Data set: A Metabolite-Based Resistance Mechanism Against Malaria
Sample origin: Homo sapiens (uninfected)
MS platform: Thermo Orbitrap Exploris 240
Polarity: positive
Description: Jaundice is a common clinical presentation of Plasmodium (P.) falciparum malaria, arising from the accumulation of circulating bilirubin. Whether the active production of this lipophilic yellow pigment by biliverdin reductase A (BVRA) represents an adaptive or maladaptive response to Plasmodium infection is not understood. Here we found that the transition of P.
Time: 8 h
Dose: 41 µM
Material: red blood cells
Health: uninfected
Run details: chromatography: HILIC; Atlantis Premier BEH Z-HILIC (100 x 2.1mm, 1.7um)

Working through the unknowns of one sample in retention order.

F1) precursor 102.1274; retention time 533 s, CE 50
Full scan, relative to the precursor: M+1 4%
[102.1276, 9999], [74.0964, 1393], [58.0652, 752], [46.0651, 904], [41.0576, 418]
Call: Likely Triethylamine, CCN(CC)CC (C6H15N, [M+H]+).
Assigned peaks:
  102.1276 precursor
  74.0964 C4H12N+ (loss of C2H4)
  58.0652 C3H8N+ (loss of C3H8)
  46.0651 C2H8N+ (loss of C4H8)
Structure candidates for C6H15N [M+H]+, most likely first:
  Triethylamine, CCN(CC)CC, p=71%
  not listed, p=29%

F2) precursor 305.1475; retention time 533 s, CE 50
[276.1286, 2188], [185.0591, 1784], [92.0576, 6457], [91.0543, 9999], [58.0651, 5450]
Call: By mass alone: 91.0543 C7H7+, 58.0651 C3H8N+. The spectrum may be mixed.

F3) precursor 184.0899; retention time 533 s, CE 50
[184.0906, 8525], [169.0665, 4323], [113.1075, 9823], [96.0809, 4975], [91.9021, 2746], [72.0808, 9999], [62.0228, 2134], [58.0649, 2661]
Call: Tentative formulas, best first: C8H14N3S+ 0.87. If right, neutral C8H13N3S, [M+H]+. Assuming C8H14N3S+: main product ions: 113.1075 C6H13N2+, 96.0809 C6H10N+, 72.0808 C4H10N+, 58.0649 C3H8N+. The spectrum may be mixed.

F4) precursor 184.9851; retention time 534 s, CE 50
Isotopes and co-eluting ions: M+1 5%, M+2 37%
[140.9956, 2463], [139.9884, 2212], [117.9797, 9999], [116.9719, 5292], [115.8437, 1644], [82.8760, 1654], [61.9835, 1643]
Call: Likely inorganic or metal-containing ion.

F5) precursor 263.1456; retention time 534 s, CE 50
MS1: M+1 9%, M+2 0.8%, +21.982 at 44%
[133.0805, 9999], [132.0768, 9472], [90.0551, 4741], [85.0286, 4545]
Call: The ion is C8H19N6O4+. This ion alone may not settle the call.
Assigned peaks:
  132.0768 C4H10N3O2+
  90.0551 C3H8NO2+
  85.0286 C4H5O2+

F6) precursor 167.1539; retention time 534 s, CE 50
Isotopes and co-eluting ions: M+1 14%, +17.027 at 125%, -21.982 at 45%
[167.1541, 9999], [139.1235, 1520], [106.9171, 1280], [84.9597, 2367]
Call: The ion is C10H19N2+. This scan alone may not settle the call.

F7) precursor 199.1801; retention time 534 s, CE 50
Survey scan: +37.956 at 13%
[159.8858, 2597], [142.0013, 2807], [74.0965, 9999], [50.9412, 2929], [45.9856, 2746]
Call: Tentative composition C11H23N2O+. Some main peaks are unassigned, so the spectrum may be mixed.

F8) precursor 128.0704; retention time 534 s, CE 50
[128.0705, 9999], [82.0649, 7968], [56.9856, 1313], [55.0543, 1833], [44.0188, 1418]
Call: Likely formula C6H9NO2 ([M+H]+, ion C6H10NO2+).
Assigned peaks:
  128.0705 precursor
  82.0649 C5H8N+ (loss of CH2O2)
  55.0543 C4H7+ (loss of C2H3NO2)
Structure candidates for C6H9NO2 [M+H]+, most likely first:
  4-Methylene-proline, C=C1CNC(C(=O)O)C1, p=28%
  2,3,4,5-tetrahydropyridine-2-carboxylic acid, O=C(O)C1CCCC=N1, p=9%
  [(2R)-4-methylidenepyrrolidin-2-yl] formate, C=C1CNC(OC=O)C1, p=8%
  not listed, p=55%
